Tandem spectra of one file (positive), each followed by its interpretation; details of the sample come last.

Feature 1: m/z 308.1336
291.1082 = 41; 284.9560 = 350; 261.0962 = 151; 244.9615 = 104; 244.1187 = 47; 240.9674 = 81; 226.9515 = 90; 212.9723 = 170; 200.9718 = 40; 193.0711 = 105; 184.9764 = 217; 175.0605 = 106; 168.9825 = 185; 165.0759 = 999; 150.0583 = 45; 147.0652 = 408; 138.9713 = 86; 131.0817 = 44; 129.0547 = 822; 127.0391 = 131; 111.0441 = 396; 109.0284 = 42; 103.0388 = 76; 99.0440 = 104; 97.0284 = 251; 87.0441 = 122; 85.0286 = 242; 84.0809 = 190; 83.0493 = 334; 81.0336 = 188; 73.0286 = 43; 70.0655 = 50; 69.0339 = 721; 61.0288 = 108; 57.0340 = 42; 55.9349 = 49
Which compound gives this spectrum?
C12H22NO8+; most likely C12H18O8 as [M+NH4]+. No structure assigned. Observed at 0.4 min.
Peaks:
  m/z 291.1082 C12H19O8+
  m/z 261.0962 C11H17O7+
  m/z 244.1187 C11H18NO5+
  m/z 193.0711 C7H13O6+
  m/z 175.0605 C7H11O5+
  m/z 165.0759 C6H13O5+
  m/z 147.0652 C6H11O4+
  m/z 129.0547 C6H9O3+
  m/z 127.0391 C6H7O3+
  m/z 111.0441 C6H7O2+
  m/z 109.0284 C6H5O2+
  m/z 103.0388 C4H7O3+
  m/z 99.0440 C5H7O2+
  m/z 97.0284 C5H5O2+
  m/z 87.0441 C4H7O2+
  m/z 85.0286 C4H5O2+
  m/z 83.0493 C5H7O+
  m/z 81.0336 C5H5O+
  m/z 73.0286 C3H5O2+
  m/z 69.0339 C4H5O+
  m/z 61.0288 C2H5O2+
  m/z 57.0340 C3H5O+

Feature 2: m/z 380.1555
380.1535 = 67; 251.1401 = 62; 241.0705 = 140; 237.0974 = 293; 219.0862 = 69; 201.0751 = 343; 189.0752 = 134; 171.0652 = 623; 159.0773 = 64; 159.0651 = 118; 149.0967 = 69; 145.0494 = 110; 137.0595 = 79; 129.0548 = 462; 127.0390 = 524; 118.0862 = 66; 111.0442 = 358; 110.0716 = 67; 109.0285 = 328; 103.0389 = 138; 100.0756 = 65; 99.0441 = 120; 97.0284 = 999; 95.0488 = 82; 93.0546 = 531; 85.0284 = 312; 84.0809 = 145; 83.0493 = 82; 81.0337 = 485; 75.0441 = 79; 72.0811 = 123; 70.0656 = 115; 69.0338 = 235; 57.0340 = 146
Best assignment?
C15H26NO10+; most likely C15H22O10 as [M+NH4]+. No structure assigned. Observed at 0.5 min.
Peaks:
  m/z 380.1535 C15H26NO10+ (precursor)
  m/z 237.0974 C9H17O7+
  m/z 219.0862 C9H15O6+
  m/z 201.0751 C9H13O5+
  m/z 189.0752 C8H13O5+
  m/z 171.0652 C8H11O4+
  m/z 159.0651 C7H11O4+
  m/z 149.0967 C10H13O+
  m/z 145.0494 C6H9O4+
  m/z 137.0595 C8H9O2+
  m/z 129.0548 C6H9O3+
  m/z 127.0390 C6H7O3+
  m/z 111.0442 C6H7O2+
  m/z 109.0285 C6H5O2+
  m/z 103.0389 C4H7O3+
  m/z 99.0441 C5H7O2+
  m/z 97.0284 C5H5O2+
  m/z 95.0488 C6H7O+
  m/z 93.0546 C3H9O3+
  m/z 85.0284 C4H5O2+
  m/z 83.0493 C5H7O+
  m/z 81.0337 C5H5O+
  m/z 75.0441 C3H7O2+
  m/z 69.0338 C4H5O+
  m/z 57.0340 C3H5O+

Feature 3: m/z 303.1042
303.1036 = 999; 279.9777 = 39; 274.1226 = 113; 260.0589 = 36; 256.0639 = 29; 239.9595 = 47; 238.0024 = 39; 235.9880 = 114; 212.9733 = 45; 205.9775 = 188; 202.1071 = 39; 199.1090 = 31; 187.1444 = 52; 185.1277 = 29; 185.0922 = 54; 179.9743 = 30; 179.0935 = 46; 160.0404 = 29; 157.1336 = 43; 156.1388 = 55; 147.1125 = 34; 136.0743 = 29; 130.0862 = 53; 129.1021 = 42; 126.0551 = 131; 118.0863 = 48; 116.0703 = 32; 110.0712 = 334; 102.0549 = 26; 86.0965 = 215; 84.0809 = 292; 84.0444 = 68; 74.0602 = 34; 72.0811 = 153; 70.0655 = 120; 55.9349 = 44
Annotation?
By mass alone: 147.1125 C6H15N2O2+, 116.0703 C5H10NO2+, 102.0549 C4H8NO2+, 86.0965 C5H12N+, 84.0809 C5H10N+, 84.0444 C4H6NO+, 74.0602 C3H8NO+, 72.0811 C4H10N+, 70.0655 C4H8N+. Observed at 0.5 min.

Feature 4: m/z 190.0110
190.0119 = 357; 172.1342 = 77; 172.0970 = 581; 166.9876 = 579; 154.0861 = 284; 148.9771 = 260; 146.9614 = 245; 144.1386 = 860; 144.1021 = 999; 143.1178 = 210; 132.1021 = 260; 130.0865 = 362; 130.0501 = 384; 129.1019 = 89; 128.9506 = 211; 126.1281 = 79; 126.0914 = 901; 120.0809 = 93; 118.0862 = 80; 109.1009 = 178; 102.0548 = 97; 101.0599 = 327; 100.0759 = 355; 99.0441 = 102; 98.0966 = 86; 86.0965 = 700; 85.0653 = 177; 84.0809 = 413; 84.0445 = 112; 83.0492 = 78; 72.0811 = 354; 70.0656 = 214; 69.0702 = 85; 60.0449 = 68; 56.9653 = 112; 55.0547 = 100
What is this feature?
No confident match or formula. Observed at 0.5 min.

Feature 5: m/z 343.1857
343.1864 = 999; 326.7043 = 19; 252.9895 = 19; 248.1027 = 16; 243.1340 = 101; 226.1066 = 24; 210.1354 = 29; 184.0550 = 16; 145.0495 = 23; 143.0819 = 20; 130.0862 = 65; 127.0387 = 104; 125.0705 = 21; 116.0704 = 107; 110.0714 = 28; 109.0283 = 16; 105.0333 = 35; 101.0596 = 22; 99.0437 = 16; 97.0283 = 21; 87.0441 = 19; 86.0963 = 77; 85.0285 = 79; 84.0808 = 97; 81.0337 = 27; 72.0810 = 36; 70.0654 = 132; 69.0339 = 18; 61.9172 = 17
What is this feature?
Tentative composition C16H27N2O6+. Observed at 0.5 min.
Peaks:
  m/z 343.1864 C16H27N2O6+ (precursor)
  m/z 243.1340 C11H19N2O4+
  m/z 226.1066 C11H16NO4+
  m/z 210.1354 C11H18N2O2+•
  m/z 145.0495 C6H9O4+
  m/z 143.0819 C6H11N2O2+
  m/z 130.0862 C6H12NO2+
  m/z 127.0387 C6H7O3+
  m/z 125.0705 C6H9N2O+
  m/z 116.0704 C5H10NO2+
  m/z 109.0283 C6H5O2+
  m/z 105.0333 C7H5O+
  m/z 101.0596 C5H9O2+
  m/z 99.0437 C5H7O2+
  m/z 97.0283 C5H5O2+
  m/z 87.0441 C4H7O2+
  m/z 86.0963 C5H12N+
  m/z 85.0285 C4H5O2+
  m/z 84.0808 C5H10N+
  m/z 81.0337 C5H5O+
  m/z 72.0810 C4H10N+
  m/z 70.0654 C4H8N+
  m/z 69.0339 C4H5O+

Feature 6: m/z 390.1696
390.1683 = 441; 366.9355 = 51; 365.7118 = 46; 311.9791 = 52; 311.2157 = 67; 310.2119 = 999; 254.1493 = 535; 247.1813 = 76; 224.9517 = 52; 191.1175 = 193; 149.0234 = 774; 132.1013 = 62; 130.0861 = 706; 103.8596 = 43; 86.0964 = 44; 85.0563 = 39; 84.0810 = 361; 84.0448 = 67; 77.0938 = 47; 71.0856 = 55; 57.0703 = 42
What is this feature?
Formula candidates: C16H28N3O6S+ (77% of fragment height). Losses from the precursor: SO3 to 310.2119. By mass alone: 130.0861 C6H12NO2+, 84.0810 C5H10N+, 84.0448 C4H6NO+, 71.0856 C5H11+. Observed at 0.8 min.

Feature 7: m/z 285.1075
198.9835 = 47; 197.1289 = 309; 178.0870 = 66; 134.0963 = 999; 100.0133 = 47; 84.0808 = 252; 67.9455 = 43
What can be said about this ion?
Formula candidates: C12H17N2O6+ (78% of fragment height). If right, neutral C12H16N2O6, [M+H]+. Assuming C12H17N2O6+: main product ions: 197.1289 C10H17N2O2+, 178.0870 C10H12NO2+, 134.0963 C9H12N+, 84.0808 C5H10N+. Observed at 1.9 min.

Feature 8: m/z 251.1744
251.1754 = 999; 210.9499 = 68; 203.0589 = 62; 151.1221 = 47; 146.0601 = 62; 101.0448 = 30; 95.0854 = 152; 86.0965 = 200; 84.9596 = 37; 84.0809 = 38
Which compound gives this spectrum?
Tentative composition C14H23N2O2+. A better scan would help confirm this. Observed at 1.9 min.
Peaks:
  m/z 251.1754 C14H23N2O2+ (precursor)
  m/z 151.1221 C9H15N2+
  m/z 95.0854 C7H11+
  m/z 86.0965 C5H12N+
  m/z 84.0809 C5H10N+

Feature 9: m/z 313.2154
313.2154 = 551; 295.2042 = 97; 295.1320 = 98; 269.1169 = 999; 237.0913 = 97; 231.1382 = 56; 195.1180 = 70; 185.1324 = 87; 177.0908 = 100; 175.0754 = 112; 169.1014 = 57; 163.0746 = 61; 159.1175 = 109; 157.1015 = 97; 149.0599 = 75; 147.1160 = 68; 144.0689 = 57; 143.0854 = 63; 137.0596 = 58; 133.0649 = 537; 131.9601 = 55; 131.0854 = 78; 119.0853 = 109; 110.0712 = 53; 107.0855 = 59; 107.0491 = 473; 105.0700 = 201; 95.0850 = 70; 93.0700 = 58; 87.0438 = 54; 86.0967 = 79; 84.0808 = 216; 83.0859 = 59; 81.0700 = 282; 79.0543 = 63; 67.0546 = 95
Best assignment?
By mass alone: 169.1014 C13H13+, 159.1175 C12H15+, 157.1015 C12H13+, 143.0854 C11H11+, 131.0854 C10H11+, 119.0853 C9H11+, 110.0712 C5H8N3+, 107.0855 C8H11+, 107.0491 C7H7O+, 105.0700 C8H9+, 95.0850 C7H11+, 93.0700 C7H9+, 87.0438 C4H7O2+, 86.0967 C5H12N+, 84.0808 C5H10N+, 83.0859 C6H11+, 81.0700 C6H9+, 79.0543 C6H7+, 67.0546 C5H7+. Observed at 3.0 min.

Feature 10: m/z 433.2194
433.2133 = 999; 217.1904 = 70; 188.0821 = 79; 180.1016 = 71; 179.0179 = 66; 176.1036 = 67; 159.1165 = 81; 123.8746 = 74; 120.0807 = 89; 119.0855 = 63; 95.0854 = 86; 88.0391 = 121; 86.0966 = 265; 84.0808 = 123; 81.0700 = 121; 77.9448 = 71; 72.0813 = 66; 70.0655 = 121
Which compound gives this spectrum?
By mass alone: 159.1165 C12H15+, 120.0807 C8H10N+, 119.0855 C9H11+, 95.0854 C7H11+, 88.0391 C3H6NO2+, 86.0966 C5H12N+, 84.0808 C5H10N+, 81.0700 C6H9+, 72.0813 C4H10N+, 70.0655 C4H8N+. Observed at 3.1 min.

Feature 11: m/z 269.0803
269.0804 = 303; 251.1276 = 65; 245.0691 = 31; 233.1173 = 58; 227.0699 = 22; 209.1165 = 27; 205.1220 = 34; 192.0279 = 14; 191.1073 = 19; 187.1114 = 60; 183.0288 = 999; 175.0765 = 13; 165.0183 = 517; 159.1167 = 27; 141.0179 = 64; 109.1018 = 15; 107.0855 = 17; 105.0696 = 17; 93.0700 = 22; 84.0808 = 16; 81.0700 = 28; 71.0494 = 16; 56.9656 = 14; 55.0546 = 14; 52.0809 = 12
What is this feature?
Tentative composition C16H13O4+. Some main peaks are unassigned, so the spectrum may be mixed. Observed at 3.2 min.

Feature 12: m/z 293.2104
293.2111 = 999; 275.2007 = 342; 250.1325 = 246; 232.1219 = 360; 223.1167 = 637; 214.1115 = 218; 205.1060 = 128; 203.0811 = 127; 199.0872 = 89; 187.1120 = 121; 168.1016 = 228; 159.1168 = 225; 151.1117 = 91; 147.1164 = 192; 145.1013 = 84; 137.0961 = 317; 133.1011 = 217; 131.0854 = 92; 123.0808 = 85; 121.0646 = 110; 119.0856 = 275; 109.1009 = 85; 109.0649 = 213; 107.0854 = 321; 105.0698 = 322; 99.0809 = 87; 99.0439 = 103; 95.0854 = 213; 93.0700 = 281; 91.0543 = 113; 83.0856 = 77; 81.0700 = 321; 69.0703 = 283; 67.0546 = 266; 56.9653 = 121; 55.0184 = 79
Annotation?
Losses from the precursor: H2O to 275.2007. By mass alone: 159.1168 C12H15+, 151.1117 C10H15O+, 147.1164 C11H15+, 145.1013 C11H13+, 137.0961 C9H13O+, 133.1011 C10H13+, 131.0854 C10H11+, 123.0808 C8H11O+, 119.0856 C9H11+, 109.1009 C8H13+, 109.0649 C7H9O+, 107.0854 C8H11+, 105.0698 C8H9+, 99.0809 C6H11O+, 95.0854 C7H11+, 93.0700 C7H9+, 91.0543 C7H7+, 83.0856 C6H11+, 81.0700 C6H9+, 69.0703 C5H9+, 67.0546 C5H7+, 55.0184 C3H3O+. Observed at 3.5 min.

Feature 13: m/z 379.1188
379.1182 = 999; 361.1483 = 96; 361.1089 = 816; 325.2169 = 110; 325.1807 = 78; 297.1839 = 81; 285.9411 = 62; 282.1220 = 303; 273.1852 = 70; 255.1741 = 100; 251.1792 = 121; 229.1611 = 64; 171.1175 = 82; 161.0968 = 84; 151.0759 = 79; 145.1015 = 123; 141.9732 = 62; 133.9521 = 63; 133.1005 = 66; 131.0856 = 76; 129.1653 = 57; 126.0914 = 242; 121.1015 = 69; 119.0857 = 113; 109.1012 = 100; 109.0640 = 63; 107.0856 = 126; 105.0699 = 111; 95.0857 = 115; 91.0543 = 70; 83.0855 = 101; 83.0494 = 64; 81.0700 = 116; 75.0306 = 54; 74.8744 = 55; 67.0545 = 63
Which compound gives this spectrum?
Losses from the precursor: H2O to 361.1089. By mass alone: 171.1175 C13H15+, 151.0759 C9H11O2+, 145.1015 C11H13+, 133.1005 C10H13+, 131.0856 C10H11+, 126.0914 C7H12NO+, 121.1015 C9H13+, 119.0857 C9H11+, 109.1012 C8H13+, 107.0856 C8H11+, 105.0699 C8H9+, 95.0857 C7H11+, 91.0543 C7H7+, 83.0855 C6H11+, 83.0494 C5H7O+, 81.0700 C6H9+, 67.0545 C5H7+. Observed at 3.8 min.

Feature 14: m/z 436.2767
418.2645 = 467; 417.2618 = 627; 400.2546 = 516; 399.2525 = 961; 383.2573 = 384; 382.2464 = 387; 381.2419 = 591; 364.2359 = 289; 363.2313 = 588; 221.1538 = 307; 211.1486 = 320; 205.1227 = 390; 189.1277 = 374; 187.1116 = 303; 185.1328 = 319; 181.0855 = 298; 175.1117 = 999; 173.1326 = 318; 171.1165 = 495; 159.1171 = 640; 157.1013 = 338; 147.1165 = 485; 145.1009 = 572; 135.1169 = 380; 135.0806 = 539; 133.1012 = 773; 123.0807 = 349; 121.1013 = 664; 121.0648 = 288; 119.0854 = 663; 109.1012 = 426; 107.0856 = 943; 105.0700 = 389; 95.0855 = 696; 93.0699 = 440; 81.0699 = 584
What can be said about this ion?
Losses from the precursor: 2 H2O to 400.2546, 3 H2O to 382.2464. By mass alone: 173.1326 C13H17+, 171.1165 C13H15+, 159.1171 C12H15+, 157.1013 C12H13+, 147.1165 C11H15+, 145.1009 C11H13+, 135.1169 C10H15+, 135.0806 C9H11O+, 133.1012 C10H13+, 123.0807 C8H11O+, 121.1013 C9H13+, 121.0648 C8H9O+, 119.0854 C9H11+, 109.1012 C8H13+, 107.0856 C8H11+, 105.0700 C8H9+, 95.0855 C7H11+, 93.0699 C7H9+, 81.0699 C6H9+. Observed at 3.9 min.

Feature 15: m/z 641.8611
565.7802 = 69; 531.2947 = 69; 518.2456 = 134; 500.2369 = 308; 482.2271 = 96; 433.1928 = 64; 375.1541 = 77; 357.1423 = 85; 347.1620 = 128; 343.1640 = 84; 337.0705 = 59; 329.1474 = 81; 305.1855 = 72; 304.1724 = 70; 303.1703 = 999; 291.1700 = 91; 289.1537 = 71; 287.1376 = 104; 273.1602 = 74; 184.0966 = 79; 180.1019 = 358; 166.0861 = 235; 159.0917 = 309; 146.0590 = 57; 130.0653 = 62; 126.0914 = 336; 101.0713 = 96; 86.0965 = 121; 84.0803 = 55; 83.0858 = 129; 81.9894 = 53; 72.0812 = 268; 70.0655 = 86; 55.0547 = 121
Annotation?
By mass alone: 159.0917 C10H11N2+, 130.0653 C9H8N+, 126.0914 C7H12NO+, 101.0713 C4H9N2O+, 86.0965 C5H12N+, 84.0803 C5H10N+, 83.0858 C6H11+, 72.0812 C4H10N+, 70.0655 C4H8N+, 55.0547 C4H7+. Observed at 4.0 min.

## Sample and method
Organism or sample type: Rattus norvegicus
MS platform: maXis
Preparation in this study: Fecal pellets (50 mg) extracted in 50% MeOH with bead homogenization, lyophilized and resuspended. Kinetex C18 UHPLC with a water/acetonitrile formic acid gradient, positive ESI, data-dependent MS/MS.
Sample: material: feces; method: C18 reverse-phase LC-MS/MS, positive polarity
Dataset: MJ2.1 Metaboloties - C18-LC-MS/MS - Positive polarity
